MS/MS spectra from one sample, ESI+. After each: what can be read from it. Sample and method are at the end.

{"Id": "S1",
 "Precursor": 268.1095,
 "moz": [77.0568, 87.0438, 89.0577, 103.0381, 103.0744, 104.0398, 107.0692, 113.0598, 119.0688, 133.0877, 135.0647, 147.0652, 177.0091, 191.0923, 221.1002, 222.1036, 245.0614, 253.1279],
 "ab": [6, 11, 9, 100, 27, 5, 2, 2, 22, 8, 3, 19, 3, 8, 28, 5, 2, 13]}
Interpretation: Low-mass fragments fit 87.0438 C4H7O2+. Retention time: 1.8 min.

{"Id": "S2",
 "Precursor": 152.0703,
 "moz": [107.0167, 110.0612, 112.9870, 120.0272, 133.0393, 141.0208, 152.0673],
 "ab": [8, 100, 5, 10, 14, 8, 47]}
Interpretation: The ion is C8H10NO2+. Retention time: 1.9 min.

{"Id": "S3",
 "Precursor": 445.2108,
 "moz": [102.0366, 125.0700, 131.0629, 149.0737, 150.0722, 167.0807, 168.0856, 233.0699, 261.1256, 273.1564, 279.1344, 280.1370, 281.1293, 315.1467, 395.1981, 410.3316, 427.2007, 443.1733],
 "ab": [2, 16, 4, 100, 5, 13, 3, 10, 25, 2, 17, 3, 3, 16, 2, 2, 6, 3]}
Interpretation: Tentative formulas, best first: C19H33N4O6S+ 0.15. Retention time: 2.0 min.

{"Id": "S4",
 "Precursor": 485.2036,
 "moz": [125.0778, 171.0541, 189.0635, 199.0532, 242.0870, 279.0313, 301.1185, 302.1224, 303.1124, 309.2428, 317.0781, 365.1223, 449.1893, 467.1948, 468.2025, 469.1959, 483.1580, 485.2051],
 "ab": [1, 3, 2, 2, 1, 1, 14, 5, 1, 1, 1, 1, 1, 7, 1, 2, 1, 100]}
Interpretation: Tentative formulas, best first: C22H34N2O8P+ 0.67. The first would be C22H33N2O8P as [M+H]+. If C22H34N2O8P+: fragment formulas: 467.1948 C22H32N2O7P+, 317.0781 C13H18O7P+, 309.2428 C19H33O3+, 189.0635 C3H14N2O5P+, 171.0541 C10H7N2O+. Retention time: 2.0 min.

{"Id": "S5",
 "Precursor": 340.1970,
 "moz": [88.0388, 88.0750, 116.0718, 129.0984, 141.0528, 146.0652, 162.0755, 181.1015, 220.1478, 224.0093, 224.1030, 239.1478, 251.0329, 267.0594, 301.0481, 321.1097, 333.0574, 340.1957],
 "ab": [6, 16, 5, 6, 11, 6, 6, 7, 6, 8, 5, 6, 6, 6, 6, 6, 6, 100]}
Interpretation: Low-mass fragments fit 88.0750 C4H10NO+, 88.0388 C3H6NO2+. Retention time: 2.0 min.

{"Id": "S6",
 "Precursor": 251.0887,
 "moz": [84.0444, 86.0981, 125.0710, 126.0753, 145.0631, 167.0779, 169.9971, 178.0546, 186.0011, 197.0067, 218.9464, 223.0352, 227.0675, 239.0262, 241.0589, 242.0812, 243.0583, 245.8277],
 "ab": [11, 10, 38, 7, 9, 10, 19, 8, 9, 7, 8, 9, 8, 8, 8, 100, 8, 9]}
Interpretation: Low-mass fragments fit 125.0710 C6H9N2O+, 84.0444 C4H6NO+. Retention time: 2.0 min.

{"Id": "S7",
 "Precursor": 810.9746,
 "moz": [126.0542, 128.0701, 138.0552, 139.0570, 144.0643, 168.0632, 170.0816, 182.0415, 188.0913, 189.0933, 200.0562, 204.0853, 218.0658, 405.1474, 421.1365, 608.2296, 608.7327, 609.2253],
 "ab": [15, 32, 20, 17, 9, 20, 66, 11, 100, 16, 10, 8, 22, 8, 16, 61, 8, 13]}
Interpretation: Low-mass fragments fit 144.0643 C6H10NO3+, 138.0552 C7H8NO2+, 128.0701 C6H10NO2+. Retention time: 2.1 min.

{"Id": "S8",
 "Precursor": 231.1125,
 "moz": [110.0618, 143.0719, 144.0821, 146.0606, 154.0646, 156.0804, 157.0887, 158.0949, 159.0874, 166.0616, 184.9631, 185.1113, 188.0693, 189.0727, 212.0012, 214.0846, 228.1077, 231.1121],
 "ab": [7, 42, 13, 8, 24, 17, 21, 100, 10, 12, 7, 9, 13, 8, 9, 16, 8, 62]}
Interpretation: Ion C13H15N2O2+, likely [M+H]+ of C13H14N2O2; structure open. Retention time: 2.2 min.

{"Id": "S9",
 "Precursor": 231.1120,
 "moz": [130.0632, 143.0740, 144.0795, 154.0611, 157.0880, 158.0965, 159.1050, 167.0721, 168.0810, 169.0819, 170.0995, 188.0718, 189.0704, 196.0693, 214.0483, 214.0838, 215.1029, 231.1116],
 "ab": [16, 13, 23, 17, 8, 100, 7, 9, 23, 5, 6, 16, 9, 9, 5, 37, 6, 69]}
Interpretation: Likely Tetrahydroharman-3-carboxylic acid, CC1NC(C(=O)O)Cc2c1[nH]c1ccccc21 (C13H14N2O2, [M+H]+). Class: Harmala alkaloids. This scan alone may not settle the call. (p = 0.77). Retention time: 2.2 min.
Candidates for C13H14N2O2 [M+H]+, with the chance of each: 0.77 Tetrahydroharman-3-carboxylic acid, CC1NC(C(=O)O)Cc2c1[nH]c1ccccc21; 0.23 something else
Fragment ions: 144.0795 C10H10N+; 158.0965 C11H12N+; 168.0810 C12H10N+; 231.1116 C13H15N2O2+ (precursor)

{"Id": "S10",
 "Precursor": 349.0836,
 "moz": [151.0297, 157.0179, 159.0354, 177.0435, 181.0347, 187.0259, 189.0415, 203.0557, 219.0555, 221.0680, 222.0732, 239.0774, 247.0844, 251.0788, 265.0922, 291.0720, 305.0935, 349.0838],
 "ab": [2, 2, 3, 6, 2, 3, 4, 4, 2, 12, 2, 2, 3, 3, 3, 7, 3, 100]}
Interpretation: Precursor loses CO2 to 305.0935. Retention time: 2.2 min.

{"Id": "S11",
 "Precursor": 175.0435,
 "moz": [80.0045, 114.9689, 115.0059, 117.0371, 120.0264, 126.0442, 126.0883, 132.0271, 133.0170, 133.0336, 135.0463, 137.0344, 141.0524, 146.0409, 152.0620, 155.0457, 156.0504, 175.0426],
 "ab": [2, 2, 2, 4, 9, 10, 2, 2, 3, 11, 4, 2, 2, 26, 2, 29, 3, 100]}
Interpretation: Precursor loses C2H2O to 133.0336. Retention time: 2.2 min.

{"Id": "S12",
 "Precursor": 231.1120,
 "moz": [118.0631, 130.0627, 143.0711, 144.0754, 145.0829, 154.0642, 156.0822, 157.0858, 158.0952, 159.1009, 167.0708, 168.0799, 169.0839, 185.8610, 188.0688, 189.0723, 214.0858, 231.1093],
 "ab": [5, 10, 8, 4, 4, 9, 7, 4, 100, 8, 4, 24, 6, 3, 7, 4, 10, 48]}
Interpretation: Likely Tetrahydroharman-3-carboxylic acid, CC1NC(C(=O)O)Cc2c1[nH]c1ccccc21 (C13H14N2O2, [M+H]+). This scan alone may not settle the call. (p = 0.79). Retention time: 2.2 min.
Candidates for C13H14N2O2 [M+H]+, with the chance of each: 0.79 Tetrahydroharman-3-carboxylic acid, CC1NC(C(=O)O)Cc2c1[nH]c1ccccc21; 0.21 something else
Fragment ions: 154.0642 C11H8N+; 158.0952 C11H12N+; 168.0799 C12H10N+; 214.0858 C13H12NO2+; 231.1093 C13H15N2O2+ (precursor)

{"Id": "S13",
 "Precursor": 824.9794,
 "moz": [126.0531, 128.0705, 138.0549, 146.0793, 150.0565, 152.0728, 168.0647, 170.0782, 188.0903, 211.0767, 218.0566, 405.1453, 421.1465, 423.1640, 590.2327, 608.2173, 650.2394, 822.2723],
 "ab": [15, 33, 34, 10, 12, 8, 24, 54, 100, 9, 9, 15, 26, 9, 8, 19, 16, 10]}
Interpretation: Low-mass fragments fit 138.0549 C7H8NO2+, 128.0705 C6H10NO2+. Retention time: 2.3 min.

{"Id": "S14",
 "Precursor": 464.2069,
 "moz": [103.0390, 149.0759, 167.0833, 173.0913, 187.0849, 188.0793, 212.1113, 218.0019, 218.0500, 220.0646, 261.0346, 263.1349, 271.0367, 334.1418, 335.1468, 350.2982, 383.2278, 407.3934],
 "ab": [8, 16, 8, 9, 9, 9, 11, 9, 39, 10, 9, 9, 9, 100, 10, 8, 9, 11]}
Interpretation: Low-mass fragments fit 173.0913 C7H13N2O3+, 103.0390 C4H7O3+. Retention time: 2.3 min.

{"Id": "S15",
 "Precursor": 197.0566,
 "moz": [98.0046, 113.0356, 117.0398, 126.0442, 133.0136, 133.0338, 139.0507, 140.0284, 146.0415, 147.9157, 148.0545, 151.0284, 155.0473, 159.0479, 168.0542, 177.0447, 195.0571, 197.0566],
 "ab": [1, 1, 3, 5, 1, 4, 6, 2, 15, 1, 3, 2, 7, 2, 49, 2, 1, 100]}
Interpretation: Ion formula probably C11H10NaO2+. This ion alone may not settle the call. (p = 0.83). Retention time: 2.4 min.
Fragment ions: 168.0542 C10H9NaO+•; 197.0566 C11H10NaO2+ (precursor)

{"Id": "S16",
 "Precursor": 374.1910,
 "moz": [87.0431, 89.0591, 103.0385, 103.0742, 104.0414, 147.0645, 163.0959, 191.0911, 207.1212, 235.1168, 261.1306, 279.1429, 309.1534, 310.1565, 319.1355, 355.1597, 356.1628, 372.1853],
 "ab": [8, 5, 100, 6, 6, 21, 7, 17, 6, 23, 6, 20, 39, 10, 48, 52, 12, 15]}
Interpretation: Low-mass fragments fit 103.0385 C4H7O3+, 89.0591 C4H9O2+, 87.0431 C4H7O2+. Retention time: 2.4 min.

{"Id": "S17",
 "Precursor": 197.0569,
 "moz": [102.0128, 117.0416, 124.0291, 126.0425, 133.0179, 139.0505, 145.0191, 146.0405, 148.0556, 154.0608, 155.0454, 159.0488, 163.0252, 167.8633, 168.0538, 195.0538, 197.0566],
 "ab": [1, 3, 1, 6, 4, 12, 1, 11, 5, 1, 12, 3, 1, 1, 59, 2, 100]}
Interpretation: Ion formula probably C11H10NaO2+. This ion alone may not settle the call. (p = 0.85). Retention time: 2.4 min.
Fragment ions: 155.0454 C9H8NaO+; 168.0538 C10H9NaO+•; 197.0566 C11H10NaO2+ (precursor)

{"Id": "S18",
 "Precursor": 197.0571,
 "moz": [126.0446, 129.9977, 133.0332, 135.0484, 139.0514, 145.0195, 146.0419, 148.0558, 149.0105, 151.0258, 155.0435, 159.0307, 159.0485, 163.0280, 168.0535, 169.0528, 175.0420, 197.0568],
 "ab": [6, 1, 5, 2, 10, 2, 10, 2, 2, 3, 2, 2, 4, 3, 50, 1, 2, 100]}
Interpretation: Ion formula probably C11H10NaO2+. This ion alone may not settle the call. (p = 0.77). Retention time: 2.4 min.
Fragment ions: 168.0535 C10H9NaO+•

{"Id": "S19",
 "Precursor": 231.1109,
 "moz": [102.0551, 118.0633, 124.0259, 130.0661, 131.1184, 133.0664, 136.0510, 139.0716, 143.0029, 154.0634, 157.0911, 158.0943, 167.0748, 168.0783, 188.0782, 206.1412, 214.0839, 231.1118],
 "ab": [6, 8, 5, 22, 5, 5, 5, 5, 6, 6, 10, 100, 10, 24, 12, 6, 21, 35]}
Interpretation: Ion formula probably C11H16N2NaO2+. This scan alone may not settle the call. (p = 0.69). Retention time: 2.4 min.
Fragment ions: 102.0551 C4H8NO2+; 118.0633 C6H9NNa+; 139.0716 C6H12NaO2+; 158.0943 C9H13NNa+; 168.0783 C10H11NNa+; 214.0839 C11H13NNaO2+; 231.1118 C11H16N2NaO2+ (precursor)

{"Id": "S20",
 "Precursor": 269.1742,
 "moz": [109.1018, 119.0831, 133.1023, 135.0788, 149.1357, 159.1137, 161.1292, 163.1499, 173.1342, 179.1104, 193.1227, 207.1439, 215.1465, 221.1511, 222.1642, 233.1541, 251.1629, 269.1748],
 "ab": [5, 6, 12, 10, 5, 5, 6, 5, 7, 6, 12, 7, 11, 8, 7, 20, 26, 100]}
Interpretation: The ion is C15H25O4+. This scan alone may not settle the call. Retention time: 2.4 min.

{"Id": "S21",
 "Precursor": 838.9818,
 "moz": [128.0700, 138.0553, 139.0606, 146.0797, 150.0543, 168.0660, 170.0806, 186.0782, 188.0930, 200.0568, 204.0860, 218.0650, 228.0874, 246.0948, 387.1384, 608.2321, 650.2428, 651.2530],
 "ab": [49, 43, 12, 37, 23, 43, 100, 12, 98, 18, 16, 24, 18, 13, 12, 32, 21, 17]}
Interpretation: Low-mass fragments fit 138.0553 C7H8NO2+. Retention time: 2.4 min.

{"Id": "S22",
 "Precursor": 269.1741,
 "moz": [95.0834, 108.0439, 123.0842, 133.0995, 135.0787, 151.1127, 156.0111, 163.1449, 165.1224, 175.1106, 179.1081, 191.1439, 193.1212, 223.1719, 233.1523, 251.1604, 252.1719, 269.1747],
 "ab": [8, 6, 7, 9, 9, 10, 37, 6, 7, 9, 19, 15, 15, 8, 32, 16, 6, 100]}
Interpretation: The ion is C15H25O4+. Retention time: 2.5 min.

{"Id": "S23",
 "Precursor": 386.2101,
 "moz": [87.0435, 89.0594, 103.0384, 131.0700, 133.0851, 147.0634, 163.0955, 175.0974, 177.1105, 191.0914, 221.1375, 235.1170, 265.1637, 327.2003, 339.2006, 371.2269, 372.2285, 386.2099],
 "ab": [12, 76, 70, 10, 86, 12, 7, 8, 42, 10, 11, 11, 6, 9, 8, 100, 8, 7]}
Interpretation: Reads as magnesium adduct ion (MgC13H34N2O9+). This scan alone may not settle the call. (p = 0.73). Retention time: 2.5 min.

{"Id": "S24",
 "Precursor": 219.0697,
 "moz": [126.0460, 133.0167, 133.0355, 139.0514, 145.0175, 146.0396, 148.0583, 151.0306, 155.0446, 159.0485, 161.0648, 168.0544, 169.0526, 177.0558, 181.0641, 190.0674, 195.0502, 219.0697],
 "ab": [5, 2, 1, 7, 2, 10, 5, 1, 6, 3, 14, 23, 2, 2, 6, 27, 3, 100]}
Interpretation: No confident match or formula. Retention time: 2.5 min.

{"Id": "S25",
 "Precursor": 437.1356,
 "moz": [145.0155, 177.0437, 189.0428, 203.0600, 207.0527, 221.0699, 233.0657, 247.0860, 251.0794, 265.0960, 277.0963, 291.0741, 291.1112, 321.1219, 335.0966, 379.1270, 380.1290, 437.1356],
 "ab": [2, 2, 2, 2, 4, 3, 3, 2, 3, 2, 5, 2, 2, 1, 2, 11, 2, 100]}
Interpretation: Likely metal adduct ion. (p = 0.59). Retention time: 2.5 min.

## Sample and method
Organism or sample type: Homo sapiens
Mass spectrometer: maXis impact HD
Run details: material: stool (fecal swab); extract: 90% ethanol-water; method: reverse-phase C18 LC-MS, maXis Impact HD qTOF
Project: American Gut Phase 1 - Metabolomics
